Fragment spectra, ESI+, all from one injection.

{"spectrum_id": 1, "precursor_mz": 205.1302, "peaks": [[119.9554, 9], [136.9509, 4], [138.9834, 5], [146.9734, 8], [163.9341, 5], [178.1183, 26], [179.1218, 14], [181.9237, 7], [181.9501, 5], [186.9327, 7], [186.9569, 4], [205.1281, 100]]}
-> Ion formula C10H18N2NaO+; adduct and structure open. This scan alone may not settle the call. Retention time: 1.8 min.

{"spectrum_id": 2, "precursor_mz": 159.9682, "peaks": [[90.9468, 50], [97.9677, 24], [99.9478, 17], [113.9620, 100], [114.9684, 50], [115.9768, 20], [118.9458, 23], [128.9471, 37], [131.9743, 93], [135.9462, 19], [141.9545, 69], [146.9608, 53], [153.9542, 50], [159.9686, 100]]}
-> Likely inorganic or metal-containing ion. Retention time: 1.3 min.

{"spectrum_id": 3, "precursor_mz": 415.2525, "peaks": [[85.0268, 10, "C4H5O2+"], [89.0598, 84, "C4H9O2+ (piece *CCOCCO)"], [131.0741, 7], [133.0841, 100, "C6H13O3+ (piece *CCOCCOCCO)"], [147.0307, 7], [164.0691, 8], [175.0935, 7], [177.1098, 49, "C8H17O4+ (piece *CCOCCOCCOCCO)"], [203.8727, 8], [284.8390, 7], [286.0102, 7], [355.1566, 8], [413.2631, 12], [415.2526, 21, "C18H39O10+ precursor"]]}
-> [M+H]+ of C18H38O10, probably Nonaethylene glycol, OCCOCCOCCOCCOCCOCCOCCOCCOCCO. Likely class: Organooxygen compounds. Retention time: 1.1 min.
Possible structures for C18H38O10 [M+H]+ (probability): Nonaethylene glycol, OCCOCCOCCOCCOCCOCCOCCOCCOCCO: 0.79 | OCCOCCOCCOCC(COCCO)COCCOCCOCCO: 0.04 | COCOCOCCCOCOCCCOCOCCCOCCOCCO: 0.03 | other: 0.14

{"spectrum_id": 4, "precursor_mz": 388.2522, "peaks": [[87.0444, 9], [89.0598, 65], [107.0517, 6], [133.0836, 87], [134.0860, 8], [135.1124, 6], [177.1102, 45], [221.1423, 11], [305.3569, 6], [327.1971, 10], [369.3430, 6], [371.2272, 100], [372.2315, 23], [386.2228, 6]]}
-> Ion formula probably C16H38NO9+. This scan alone may not settle the call. Retention time: 0.7 min.

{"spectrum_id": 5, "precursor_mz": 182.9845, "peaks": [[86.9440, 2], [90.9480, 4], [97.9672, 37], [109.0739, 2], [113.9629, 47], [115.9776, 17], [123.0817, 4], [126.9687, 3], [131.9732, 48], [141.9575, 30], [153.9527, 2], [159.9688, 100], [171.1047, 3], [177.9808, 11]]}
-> Likely inorganic or metal-containing ion. Retention time: 0.7 min.

{"spectrum_id": 6, "precursor_mz": 564.3572, "peaks": [[89.0582, 63, "C4H9O2+ (piece *CCOCCO)"], [103.0388, 25, "C4H7O3+"], [131.0685, 7, "C6H11O3+"], [133.0842, 100, "C6H13O3+ (piece *CCOCCOCCO)"], [175.0968, 21], [177.1116, 76, "C8H17O4+ (piece *CCOCCOCCOCCO)"], [221.1403, 11, "C13H19NO2+•"], [299.0827, 8], [328.9259, 8], [503.3097, 10], [547.3311, 60], [547.4258, 8], [548.3227, 12, "C23H50NO13+"], [564.3546, 34, "C24H54NO13+ precursor"]]}
-> [M+NH4]+ of C24H50O13, probably dodecaethylene glycol, OCCOCCOCCOCCOCCOCCOCCOCCOCCOCCOCCOCCO. This scan alone may not settle the call. Retention time: 1.1 min.
Possible structures for C24H50O13 [M+NH4]+ (probability): dodecaethylene glycol, OCCOCCOCCOCCOCCOCCOCCOCCOCCOCCOCCOCCO: 0.71 | CCOCCOCCOCCOCCOCCOCCOCCOCC(O)OCCOCCOCCO: 0.04 | other: 0.25

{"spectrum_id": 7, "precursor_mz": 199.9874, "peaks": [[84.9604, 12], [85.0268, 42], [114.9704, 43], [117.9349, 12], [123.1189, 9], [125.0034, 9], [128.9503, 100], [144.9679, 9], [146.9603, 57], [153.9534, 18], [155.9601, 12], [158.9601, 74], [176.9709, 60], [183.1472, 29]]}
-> Likely inorganic or metal-containing ion. Retention time: 1.4 min.

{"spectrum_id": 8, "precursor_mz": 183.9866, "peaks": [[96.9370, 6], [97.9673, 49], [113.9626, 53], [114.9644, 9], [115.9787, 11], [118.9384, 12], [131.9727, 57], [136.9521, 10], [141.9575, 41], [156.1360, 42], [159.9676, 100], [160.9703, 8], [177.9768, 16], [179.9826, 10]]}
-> Likely inorganic or metal-containing ion. Retention time: 1.8 min.

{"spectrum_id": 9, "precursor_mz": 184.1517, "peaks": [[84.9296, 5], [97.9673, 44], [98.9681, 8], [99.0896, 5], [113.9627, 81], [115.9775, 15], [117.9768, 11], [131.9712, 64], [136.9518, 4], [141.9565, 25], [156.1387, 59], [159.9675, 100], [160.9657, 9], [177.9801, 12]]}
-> Ion formula probably C10H19N2O+. The selected precursor is its M+1 isotope peak. Retention time: 1.8 min.

{"spectrum_id": 10, "precursor_mz": 344.2268, "peaks": [[89.0587, 71, "C4H9O2+"], [96.0443, 3], [99.0420, 3], [103.0384, 5, "C4H7O3+"], [104.0414, 8], [133.0859, 67], [177.1116, 21, "C8H17O4+"], [178.1194, 6], [239.1485, 10], [283.1775, 10], [284.1668, 4, "C11H26NO7+"], [300.0395, 4], [327.1996, 100, "C14H31O8+"], [328.2036, 21]]}
-> [M+NH4]+ of C14H30O8; best candidate, uncertain: heptaethylene glycol, OCCOCCOCCOCCOCCOCCOCCO. This scan alone may not settle the call. Retention time: 0.6 min.
Possible structures for C14H30O8 [M+NH4]+ (probability): heptaethylene glycol, OCCOCCOCCOCCOCCOCCOCCO: 0.54 | other: 0.46

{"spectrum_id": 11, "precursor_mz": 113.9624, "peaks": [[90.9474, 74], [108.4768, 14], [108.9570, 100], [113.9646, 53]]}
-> Reads as iron adduct ion (FeC2H4NO+). Retention time: 0.9 min.

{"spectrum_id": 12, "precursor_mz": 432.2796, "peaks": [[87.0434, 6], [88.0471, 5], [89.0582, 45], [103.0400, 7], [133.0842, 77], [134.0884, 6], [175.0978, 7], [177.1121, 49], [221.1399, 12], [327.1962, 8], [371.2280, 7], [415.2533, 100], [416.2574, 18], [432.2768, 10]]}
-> Ion formula probably C18H42NO10+. This scan alone may not settle the call. Retention time: 1.4 min.

{"spectrum_id": 13, "precursor_mz": 432.2802, "peaks": [[87.0426, 13, "C4H7O2+"], [89.0594, 99, "C4H9O2+"], [91.0726, 10], [103.0360, 10], [133.0852, 100, "C6H13O3+"], [134.0845, 13], [177.1135, 50, "C11H15NO+•"], [178.1142, 10], [221.1433, 26], [283.1761, 9], [327.2014, 8], [415.2556, 84], [416.2595, 30], [432.2779, 11, "C18H42NO10+ precursor"]]}
-> Ion formula probably C18H42NO10+. This scan alone may not settle the call. Retention time: 0.6 min.

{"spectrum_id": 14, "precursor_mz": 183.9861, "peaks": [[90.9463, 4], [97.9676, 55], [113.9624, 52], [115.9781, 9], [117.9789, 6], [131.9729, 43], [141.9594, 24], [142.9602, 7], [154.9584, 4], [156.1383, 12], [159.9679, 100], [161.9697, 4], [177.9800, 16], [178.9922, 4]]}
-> Likely inorganic or metal-containing ion. Retention time: 1.2 min.

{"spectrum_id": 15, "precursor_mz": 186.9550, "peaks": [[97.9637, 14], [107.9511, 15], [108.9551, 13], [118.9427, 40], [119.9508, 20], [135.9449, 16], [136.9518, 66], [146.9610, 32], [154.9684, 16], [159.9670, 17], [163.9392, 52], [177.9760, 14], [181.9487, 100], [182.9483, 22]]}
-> Likely inorganic or metal-containing ion. Retention time: 1.2 min.

{"spectrum_id": 16, "precursor_mz": 503.3051, "peaks": [[87.0433, 23, "C4H7O2+"], [89.0577, 69], [103.0364, 6], [133.0853, 100, "C6H13O3+ (piece *CCOCCOCCO)"], [134.0886, 12], [177.1135, 24], [209.0143, 4], [265.1556, 6, "C19H21O+"], [283.1744, 7], [381.8461, 4], [459.2826, 6], [469.7618, 4], [487.2458, 5], [503.3002, 8, "C22H47O12+ precursor"]]}
-> [M+H]+ of C22H46O12, probably undecaethylene glycol, OCCOCCOCCOCCOCCOCCOCCOCCOCCOCCOCCO. Likely class: Organooxygen compounds. This scan alone may not settle the call. Retention time: 0.8 min.
Possible structures for C22H46O12 [M+H]+ (probability): undecaethylene glycol, OCCOCCOCCOCCOCCOCCOCCOCCOCCOCCOCCO: 0.78 | other: 0.22

{"spectrum_id": 17, "precursor_mz": 327.2003, "peaks": [[87.0425, 11, "C4H7O2+"], [89.0587, 100, "C4H9O2+"], [90.0648, 5], [107.0774, 4], [133.0840, 53, "C6H13O3+"], [134.0875, 5], [136.0736, 4], [147.0602, 4], [177.1119, 25], [182.0955, 4], [239.1505, 6], [283.1778, 12], [325.1747, 8], [327.2001, 24, "C14H31O8+ precursor"]]}
-> [M+H]+ of C14H30O8; best candidate, uncertain: heptaethylene glycol, OCCOCCOCCOCCOCCOCCOCCO. Likely class: Organooxygen compounds. This scan alone may not settle the call. Retention time: 0.6 min.
Possible structures for C14H30O8 [M+H]+ (probability): heptaethylene glycol, OCCOCCOCCOCCOCCOCCOCCO: 0.62 | other: 0.38

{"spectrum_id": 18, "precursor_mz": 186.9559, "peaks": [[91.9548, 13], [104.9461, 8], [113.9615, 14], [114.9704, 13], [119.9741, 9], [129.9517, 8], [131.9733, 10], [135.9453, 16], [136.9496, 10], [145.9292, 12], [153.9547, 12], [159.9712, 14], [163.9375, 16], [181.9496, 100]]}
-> Likely inorganic or metal-containing ion. Retention time: 1.8 min.

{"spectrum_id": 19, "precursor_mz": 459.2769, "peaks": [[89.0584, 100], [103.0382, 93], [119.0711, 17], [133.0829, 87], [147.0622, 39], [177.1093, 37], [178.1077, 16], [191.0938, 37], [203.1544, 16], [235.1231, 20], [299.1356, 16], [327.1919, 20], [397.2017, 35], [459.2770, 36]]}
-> Ion formula C20H43O11+; adduct and structure open. This scan alone may not settle the call. Some main peaks are unassigned, so the spectrum may be mixed. Retention time: 1.5 min.

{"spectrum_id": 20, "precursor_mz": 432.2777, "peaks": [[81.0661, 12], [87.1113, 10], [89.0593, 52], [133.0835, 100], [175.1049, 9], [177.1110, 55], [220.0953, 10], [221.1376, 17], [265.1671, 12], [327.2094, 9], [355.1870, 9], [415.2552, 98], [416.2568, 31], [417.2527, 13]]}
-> Ion formula probably C18H42NO10+. This spectrum alone may not be enough to confirm it. Retention time: 1.0 min.

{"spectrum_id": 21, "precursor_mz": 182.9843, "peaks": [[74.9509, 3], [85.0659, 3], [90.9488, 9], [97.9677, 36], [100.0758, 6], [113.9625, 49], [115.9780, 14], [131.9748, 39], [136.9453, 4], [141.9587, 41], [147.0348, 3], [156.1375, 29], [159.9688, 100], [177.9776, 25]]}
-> Likely inorganic or metal-containing ion. Retention time: 1.8 min.

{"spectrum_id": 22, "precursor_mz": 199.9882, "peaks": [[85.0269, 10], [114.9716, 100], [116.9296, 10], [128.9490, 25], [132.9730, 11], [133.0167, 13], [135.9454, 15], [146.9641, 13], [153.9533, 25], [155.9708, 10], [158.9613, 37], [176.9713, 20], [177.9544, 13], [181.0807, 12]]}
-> Likely inorganic or metal-containing ion. Retention time: 0.9 min.

{"spectrum_id": 23, "precursor_mz": 591.3549, "peaks": [[87.0448, 12], [89.0588, 69, "C4H9O2+ (piece *CCOCCO)"], [107.0646, 7], [115.0731, 7], [131.0677, 7], [133.0858, 100, "C6H13O3+ (piece *CCOCCOCCO)"], [157.9647, 7], [177.1128, 21], [178.1161, 11], [195.0580, 7], [265.1599, 10], [280.0691, 7], [291.1596, 7], [459.2854, 8]]}
-> [M+H]+ of C26H54O14, probably HO-PEG13-OH, OCCOCCOCCOCCOCCOCCOCCOCCOCCOCCOCCOCCOCCO. Retention time: 1.5 min.
Possible structures for C26H54O14 [M+H]+ (probability): HO-PEG13-OH, OCCOCCOCCOCCOCCOCCOCCOCCOCCOCCOCCOCCOCCO: 0.82 | other: 0.18

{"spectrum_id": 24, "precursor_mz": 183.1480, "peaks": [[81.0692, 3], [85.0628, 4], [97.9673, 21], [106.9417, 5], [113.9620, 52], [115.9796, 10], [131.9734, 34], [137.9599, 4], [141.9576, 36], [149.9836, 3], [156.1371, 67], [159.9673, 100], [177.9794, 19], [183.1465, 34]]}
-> Ion C10H19N2O+, likely [M+H]+ of C10H18N2O; structure open. Some main peaks are unassigned, so the spectrum may be mixed. Retention time: 1.7 min.

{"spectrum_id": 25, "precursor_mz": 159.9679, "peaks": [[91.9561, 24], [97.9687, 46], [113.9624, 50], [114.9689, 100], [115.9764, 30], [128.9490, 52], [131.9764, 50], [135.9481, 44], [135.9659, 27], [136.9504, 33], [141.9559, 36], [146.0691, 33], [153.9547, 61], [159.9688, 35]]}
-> Likely inorganic or metal-containing ion. Retention time: 0.6 min.

{"spectrum_id": 26, "precursor_mz": 371.2260, "peaks": [[87.0399, 15], [89.0587, 100, "C4H9O2+"], [103.0381, 17, "C4H7O3+"], [133.0840, 98, "C6H13O3+"], [134.0884, 17], [135.0972, 10], [147.1149, 12, "C11H15+"], [177.1129, 50], [221.1355, 14, "C10H21O5+"], [279.1420, 12], [283.1786, 18], [327.2016, 12], [334.4075, 10], [371.2251, 37, "C16H35O9+ precursor"]]}
-> Ion formula probably C16H35O9+. Retention time: 0.8 min.

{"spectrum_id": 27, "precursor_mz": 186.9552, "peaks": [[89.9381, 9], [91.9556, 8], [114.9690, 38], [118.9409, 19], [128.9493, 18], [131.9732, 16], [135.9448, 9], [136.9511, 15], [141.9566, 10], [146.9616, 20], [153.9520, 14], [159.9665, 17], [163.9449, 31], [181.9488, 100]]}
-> Likely inorganic or metal-containing ion. Retention time: 0.5 min.

{"spectrum_id": 28, "precursor_mz": 520.3325, "peaks": [[87.0429, 8, "C4H7O2+"], [89.0593, 45, "C4H9O2+"], [103.0392, 19], [133.0854, 100, "C6H13O3+"], [175.0905, 8], [177.1113, 46, "C8H17O4+"], [221.1395, 11, "C13H19NO2+•"], [239.1444, 5], [265.1643, 5], [327.2002, 5, "C14H31O8+"], [459.2782, 6, "C20H43O11+"], [503.3076, 43], [504.3116, 14], [520.3257, 16, "C22H50NO12+ precursor"]]}
-> [M+NH4]+ of C22H46O12; best candidate, uncertain: undecaethylene glycol, OCCOCCOCCOCCOCCOCCOCCOCCOCCOCCOCCO. Likely class: Organooxygen compounds. Retention time: 0.8 min.
Possible structures for C22H46O12 [M+NH4]+ (probability): undecaethylene glycol, OCCOCCOCCOCCOCCOCCOCCOCCOCCOCCOCCO: 0.66 | other: 0.34

{"spectrum_id": 29, "precursor_mz": 547.3315, "peaks": [[87.0430, 13, "C4H7O2+"], [89.0586, 100, "C4H9O2+ (piece *CCOCCO)"], [91.0725, 5], [133.0839, 85, "C6H13O3+ (piece *CCOCCOCCO)"], [134.0862, 14], [177.1119, 62], [206.9958, 5, "C2H7O11+"], [272.9146, 5], [283.1657, 5, "C19H23O2+"], [297.1313, 5, "C15H21O6+"], [307.1200, 5], [331.0352, 5], [503.3049, 9], [547.3284, 16, "C24H51O13+ precursor"]]}
-> [M+H]+ of C24H50O13, probably dodecaethylene glycol, OCCOCCOCCOCCOCCOCCOCCOCCOCCOCCOCCOCCO. Likely class: Organooxygen compounds. This scan alone may not settle the call. Retention time: 1.1 min.
Possible structures for C24H50O13 [M+H]+ (probability): dodecaethylene glycol, OCCOCCOCCOCCOCCOCCOCCOCCOCCOCCOCCOCCO: 0.78 | OCCOCCOCCOCCOCCOCCCCOCCOCCOCCOCCOCCOO: 0.04 | other: 0.18

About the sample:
Source: Homo sapiens
Mass spectrometer: maXis
Preparation in this study: Fecal swabs extracted in 90% ethanol with sonication, dried and resuspended; reverse-phase C18 UHPLC with water/acetonitrile and 0.1% formic acid, Bruker Impact HD qTOF, data-dependent MS/MS.
Material: feces (swab extract)
Extract: 90% ethanol
Project: AMG 500 09202016
Tags: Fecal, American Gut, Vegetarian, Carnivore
